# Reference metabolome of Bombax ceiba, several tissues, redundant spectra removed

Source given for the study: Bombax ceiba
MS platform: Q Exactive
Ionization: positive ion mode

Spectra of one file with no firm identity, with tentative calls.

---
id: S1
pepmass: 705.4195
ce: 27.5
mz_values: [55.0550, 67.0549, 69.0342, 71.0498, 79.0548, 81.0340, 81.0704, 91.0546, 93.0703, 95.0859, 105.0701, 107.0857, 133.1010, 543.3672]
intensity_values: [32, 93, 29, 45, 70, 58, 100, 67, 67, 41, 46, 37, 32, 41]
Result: Losses from the precursor: C6H10O5 to 543.3672. By mass alone: 133.1010 C10H13+, 107.0857 C8H11+, 105.0701 C8H9+, 95.0859 C7H11+, 93.0703 C7H9+, 91.0546 C7H7+, 81.0704 C6H9+, 81.0340 C5H5O+, 79.0548 C6H7+. Possible markers: 91.0546 (benzyl or tropylium).

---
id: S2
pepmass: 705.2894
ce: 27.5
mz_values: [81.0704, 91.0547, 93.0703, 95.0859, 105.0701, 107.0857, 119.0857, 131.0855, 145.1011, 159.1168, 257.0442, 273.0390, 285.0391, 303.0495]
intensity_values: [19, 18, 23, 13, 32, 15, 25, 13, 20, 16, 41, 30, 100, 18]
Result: Tentative formulas, best first: C39H45O12+ 0.72. If right, neutral C39H44O12, [M+H]+. Under C39H45O12+: assigned ions: 303.0495 C15H11O7+, 285.0391 C15H9O6+, 273.0390 C14H9O6+, 257.0442 C14H9O5+, 159.1168 C12H15+, 145.1011 C11H13+, 131.0855 C10H11+, 119.0857 C9H11+, 107.0857 C8H11+, 105.0701 C8H9+, 95.0859 C7H11+, 93.0703 C7H9+, 91.0547 C7H7+, 81.0704 C6H9+.

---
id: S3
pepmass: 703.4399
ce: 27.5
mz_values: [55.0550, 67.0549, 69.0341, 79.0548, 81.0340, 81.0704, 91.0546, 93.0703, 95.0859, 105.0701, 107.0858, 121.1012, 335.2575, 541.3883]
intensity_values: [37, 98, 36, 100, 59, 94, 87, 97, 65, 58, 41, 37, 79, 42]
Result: Losses from the precursor: C6H10O5 to 541.3883. By mass alone: 121.1012 C9H13+, 107.0858 C8H11+, 105.0701 C8H9+, 95.0859 C7H11+, 93.0703 C7H9+, 91.0546 C7H7+, 81.0704 C6H9+, 81.0340 C5H5O+, 79.0548 C6H7+. Possible markers: 91.0546 (benzyl or tropylium).

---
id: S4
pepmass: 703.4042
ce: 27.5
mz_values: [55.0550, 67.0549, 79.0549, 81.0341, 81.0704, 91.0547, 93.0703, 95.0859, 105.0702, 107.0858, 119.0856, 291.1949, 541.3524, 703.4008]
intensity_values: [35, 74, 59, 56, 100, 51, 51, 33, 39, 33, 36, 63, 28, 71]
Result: Losses from the precursor: C6H10O5 to 541.3524. By mass alone: 119.0856 C9H11+, 107.0858 C8H11+, 105.0702 C8H9+, 95.0859 C7H11+, 93.0703 C7H9+, 91.0547 C7H7+, 81.0704 C6H9+, 81.0341 C5H5O+, 79.0549 C6H7+. Possible markers: 91.0547 (benzyl or tropylium).

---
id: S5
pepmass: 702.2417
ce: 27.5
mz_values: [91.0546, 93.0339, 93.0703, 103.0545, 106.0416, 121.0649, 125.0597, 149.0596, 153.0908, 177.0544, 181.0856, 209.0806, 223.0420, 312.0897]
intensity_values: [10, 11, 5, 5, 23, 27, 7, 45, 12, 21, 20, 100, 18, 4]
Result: Tentative formulas, best first: C25H45NNaO20+ 0.60. If right, neutral C25H45NO20, [M+Na]+. Under C25H45NNaO20+: assigned ions: 312.0897 C8H19NNaO10+, 209.0806 C11H13O4+, 181.0856 C10H13O3+, 177.0544 C10H9O3+, 153.0908 C9H13O2+, 149.0596 C9H9O2+, 125.0597 C7H9O2+, 121.0649 C8H9O+, 103.0545 C8H7+, 93.0703 C7H9+, 93.0339 C6H5O+, 91.0546 C7H7+.

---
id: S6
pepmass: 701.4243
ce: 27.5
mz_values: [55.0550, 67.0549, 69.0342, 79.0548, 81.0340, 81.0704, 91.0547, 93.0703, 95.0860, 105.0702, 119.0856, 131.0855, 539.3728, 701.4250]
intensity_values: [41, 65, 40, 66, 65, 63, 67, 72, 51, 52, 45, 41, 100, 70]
assignment: ["C4H7+", "C5H7+", "C4H5O+", "C6H7+", "C5H5O+", "C6H9+", "C7H7+", "C7H9+", "C7H11+", "C8H9+", "C9H11+", "C10H11+", "C34H51O5+ (C6H10O5 lost)", "C40H61O10+ (precursor)"]
Result: Best ion formula, uncertain: C40H61O10+. Confidence 0.80.

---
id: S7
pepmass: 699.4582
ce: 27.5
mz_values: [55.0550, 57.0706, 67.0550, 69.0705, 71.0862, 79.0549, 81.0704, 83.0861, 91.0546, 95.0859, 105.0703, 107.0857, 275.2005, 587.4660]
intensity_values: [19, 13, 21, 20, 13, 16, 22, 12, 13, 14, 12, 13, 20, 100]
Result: Tentative formulas, best first: C38H68O9P+ 0.56. If right, neutral C38H67O9P, [M+H]+. Under C38H68O9P+: main product ions: 587.4660 C37H63O5+, 275.2005 C18H27O2+, 107.0857 C8H11+, 105.0703 C8H9+, 95.0859 C7H11+, 91.0546 C7H7+, 83.0861 C6H11+, 81.0704 C6H9+, 79.0549 C6H7+, 71.0862 C5H11+, 69.0705 C5H9+, 67.0550 C5H7+, 57.0706 C4H9+, 55.0550 C4H7+.

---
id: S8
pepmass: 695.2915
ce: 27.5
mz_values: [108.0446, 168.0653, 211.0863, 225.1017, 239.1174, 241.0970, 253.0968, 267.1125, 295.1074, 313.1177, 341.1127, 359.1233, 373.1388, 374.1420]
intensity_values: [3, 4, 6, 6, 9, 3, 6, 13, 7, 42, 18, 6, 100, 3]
assignment: [null, null, "C13H11N2O+", "C14H13N2O+", "C15H15N2O+", null, "C15H13N2O2+", "C16H15N2O2+", "C17H15N2O3+", null, "C18H17N2O5+", "C18H19N2O6+", "C19H21N2O6+", null]
Result: Ion C35H43N4O11+, likely [M+H]+ of C35H42N4O11; structure open. Likely class: Tetrapyrroles and derivatives. Confidence 0.81.
